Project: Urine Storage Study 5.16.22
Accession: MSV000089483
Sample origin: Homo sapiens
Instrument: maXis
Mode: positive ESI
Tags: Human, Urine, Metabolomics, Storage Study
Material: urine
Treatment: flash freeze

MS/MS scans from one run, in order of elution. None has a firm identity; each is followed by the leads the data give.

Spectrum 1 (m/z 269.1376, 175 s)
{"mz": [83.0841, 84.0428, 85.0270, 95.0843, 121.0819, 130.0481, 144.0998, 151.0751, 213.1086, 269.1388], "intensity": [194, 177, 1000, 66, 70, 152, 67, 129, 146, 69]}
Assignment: Ion formula probably C14H21O5+. This spectrum alone may not be enough to confirm it.
Annotated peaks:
83.0841 C6H11+
85.0270 C4H5O2+
95.0843 C7H11+
269.1388 C14H21O5+ precursor

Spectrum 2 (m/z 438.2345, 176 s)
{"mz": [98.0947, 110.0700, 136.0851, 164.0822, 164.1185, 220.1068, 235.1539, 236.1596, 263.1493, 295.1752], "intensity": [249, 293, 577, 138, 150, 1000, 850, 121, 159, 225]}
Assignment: Mass differences fit C8H13NO5 to 235.1539. Fragments with one fitting formula: 136.0851 C7H10N3+, 110.0700 C5H8N3+, 98.0947 C6H12N+. Commonly read as 110.0700 (histidine immonium), though other structures fit. No formula scored well. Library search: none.

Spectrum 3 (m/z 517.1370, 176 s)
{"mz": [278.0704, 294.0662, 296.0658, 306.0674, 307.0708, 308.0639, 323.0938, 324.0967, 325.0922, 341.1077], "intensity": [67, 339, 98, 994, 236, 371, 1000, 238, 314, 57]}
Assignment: Ion formula probably C25H26ClN2O8+.

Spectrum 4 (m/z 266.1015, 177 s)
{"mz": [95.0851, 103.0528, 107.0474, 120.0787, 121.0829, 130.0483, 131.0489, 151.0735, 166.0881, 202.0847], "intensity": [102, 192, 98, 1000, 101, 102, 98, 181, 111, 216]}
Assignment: Tentatively N-succinyl-phenylalanine, O=C(O)CCC(=O)NC(Cc1ccccc1)C(=O)O (C13H15NO5, [M+H]+). Class: Carboxylic acids and derivatives.
Annotated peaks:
95.0851 C7H11+
103.0528 C8H7+
107.0474 C7H7O+
120.0787 C8H10N+
130.0483 C5H8NO3+
151.0735 C9H11O2+
202.0847 C12H12NO2+
Candidates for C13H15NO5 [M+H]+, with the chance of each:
N-succinyl-phenylalanine, O=C(O)CCC(=O)NC(Cc1ccccc1)C(=O)O (66%)
not listed (34%)

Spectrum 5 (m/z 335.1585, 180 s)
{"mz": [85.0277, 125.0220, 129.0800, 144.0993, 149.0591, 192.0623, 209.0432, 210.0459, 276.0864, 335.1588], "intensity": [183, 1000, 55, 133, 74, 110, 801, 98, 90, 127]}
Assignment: Ion formula probably C17H23N2O5+.
Annotated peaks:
85.0277 C4H5O2+
125.0220 C6H5O3+
149.0591 C9H9O2+
209.0432 C10H9O5+
335.1588 C17H23N2O5+ precursor
Candidates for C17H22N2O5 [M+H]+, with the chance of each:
C[N+](C)(C)CC(CC(=O)[O-])OC(=O)c1ccc(Cn2cccc2)o1 (in silico) (16%)
not listed (84%)

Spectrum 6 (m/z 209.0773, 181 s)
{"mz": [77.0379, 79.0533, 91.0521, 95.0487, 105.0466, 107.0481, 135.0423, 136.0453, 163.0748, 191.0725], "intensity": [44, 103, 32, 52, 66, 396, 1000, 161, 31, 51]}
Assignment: Fragments with one fitting formula: 95.0487 C6H7O+, 79.0533 C6H7+. No formula scored well. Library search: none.

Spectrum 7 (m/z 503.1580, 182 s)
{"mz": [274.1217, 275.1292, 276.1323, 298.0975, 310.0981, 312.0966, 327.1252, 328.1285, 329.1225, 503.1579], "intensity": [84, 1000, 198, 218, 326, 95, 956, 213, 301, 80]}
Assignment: [M+H]+ of C25H27ClN2O7; a weak lead is O=C(O)C1OC(Oc2cnc3c(c2)CCc2cc(Cl)ccc2C3=C2CCNCC2)C(O)C(O)C1O or something close to it.

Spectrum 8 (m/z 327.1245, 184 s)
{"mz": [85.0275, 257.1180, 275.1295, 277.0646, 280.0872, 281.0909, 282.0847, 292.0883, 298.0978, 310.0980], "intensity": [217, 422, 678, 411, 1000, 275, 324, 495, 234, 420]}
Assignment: C19H20ClN2O+; most likely C19H19ClN2O as [M+H]+. No structure assigned.

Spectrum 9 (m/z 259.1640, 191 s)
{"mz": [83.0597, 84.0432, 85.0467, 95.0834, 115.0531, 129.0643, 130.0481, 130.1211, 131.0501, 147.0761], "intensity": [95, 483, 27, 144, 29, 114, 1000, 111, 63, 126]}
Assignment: [M+H]+ of C12H22N2O4; a weak lead is 4-methylhexanoylglutamine, CCC(C)CCC(=O)NC(CCC(N)=O)C(=O)O or something close to it. Class: Carboxylic acids and derivatives.
Annotated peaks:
83.0597 C4H7N2+
84.0432 C4H6NO+
129.0643 C5H9N2O2+
130.0481 C5H8NO3+
130.1211 C7H16NO+
Candidates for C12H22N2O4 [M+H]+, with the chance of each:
Gln-C7:0, CCCCCCC(=O)NC(CCC(N)=O)C(=O)O (30%)
4-methylhexanoylglutamine, CCC(C)CCC(=O)NC(CCC(N)=O)C(=O)O (14%)
CC(C)CCCC(=O)NC(CCC(N)=O)C(=O)O (in silico) (4%)
not listed (52%)

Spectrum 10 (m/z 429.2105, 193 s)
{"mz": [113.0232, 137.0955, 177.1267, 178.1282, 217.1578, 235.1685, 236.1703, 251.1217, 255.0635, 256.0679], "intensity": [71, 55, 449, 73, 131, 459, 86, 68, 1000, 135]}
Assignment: Fragments with one fitting formula: 137.0955 C9H13O+. No formula scored well. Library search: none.

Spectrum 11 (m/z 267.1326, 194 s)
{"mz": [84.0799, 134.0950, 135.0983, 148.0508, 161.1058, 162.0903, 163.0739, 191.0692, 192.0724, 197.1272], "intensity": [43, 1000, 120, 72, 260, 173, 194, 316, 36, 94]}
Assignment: Ion formula probably C13H19N2O4+. This spectrum alone may not be enough to confirm it.
Annotated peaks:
84.0799 C5H10N+
134.0950 C9H12N+
161.1058 C10H13N2+
162.0903 C10H12NO+
163.0739 C10H11O2+
191.0692 C11H11O3+
197.1272 C10H17N2O2+
Candidates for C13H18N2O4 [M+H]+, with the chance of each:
COC(=O)c1cc(NC(CC(C)C)C(=O)O)ccn1 (11%)
COC(=O)c1ccc(NC(CC(C)C)C(=O)O)cn1 (in silico) (9%)
not listed (80%)

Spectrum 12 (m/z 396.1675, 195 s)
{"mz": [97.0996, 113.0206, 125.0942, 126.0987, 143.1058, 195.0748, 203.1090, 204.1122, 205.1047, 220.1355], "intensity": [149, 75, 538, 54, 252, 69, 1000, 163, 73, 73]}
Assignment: Ion formula probably C16H30NO8S+.
Annotated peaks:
97.0996 C7H13+
125.0942 C8H13O+
143.1058 C8H15O2+
203.1090 C10H19O2S+
205.1047 C9H17O5+
220.1355 C10H22NO2S+

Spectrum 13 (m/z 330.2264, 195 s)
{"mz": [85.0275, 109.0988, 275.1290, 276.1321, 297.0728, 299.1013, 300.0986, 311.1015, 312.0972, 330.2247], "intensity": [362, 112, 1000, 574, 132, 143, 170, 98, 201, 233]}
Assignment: Composition C17H32NO5+; not identified further. Some main peaks are unassigned, so the spectrum may be mixed.

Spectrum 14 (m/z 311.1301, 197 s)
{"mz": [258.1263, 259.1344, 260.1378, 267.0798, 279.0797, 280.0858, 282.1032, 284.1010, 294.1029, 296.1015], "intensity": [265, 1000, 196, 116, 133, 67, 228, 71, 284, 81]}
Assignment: Likely Desloratadine, Clc1ccc2c(c1)CCc1cccnc1C2=C1CCNCC1 (C19H19ClN2, [M+H]+). Class: Benzazepines.
Annotated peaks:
259.1344 C19H17N+•
267.0798 C17H14ClN+•
279.0797 C18H14ClN+•
280.0858 C18H15ClN+
282.1032 C18H17ClN+
294.1029 C19H17ClN+
Candidates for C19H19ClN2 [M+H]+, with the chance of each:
Desloratadine, Clc1ccc2c(c1)CCc1cccnc1C2=C1CCNCC1 (83%)
Clc1ccc2c(c1)CCc1ccncc1C2=C1CCNCC1 (4%)
not listed (13%)

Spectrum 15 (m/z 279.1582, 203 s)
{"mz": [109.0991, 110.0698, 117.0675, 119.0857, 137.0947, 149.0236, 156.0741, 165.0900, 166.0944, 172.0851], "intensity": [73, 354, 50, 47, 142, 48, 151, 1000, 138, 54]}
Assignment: Ion formula probably C16H23O4+. This spectrum alone may not be enough to confirm it.
Annotated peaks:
109.0991 C8H13+
137.0947 C9H13O+
165.0900 C10H13O2+
Candidates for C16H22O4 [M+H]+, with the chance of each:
Dibutyl phthalate, CCCCOC(=O)c1ccccc1C(=O)OCCCC (15%)
not listed (85%)
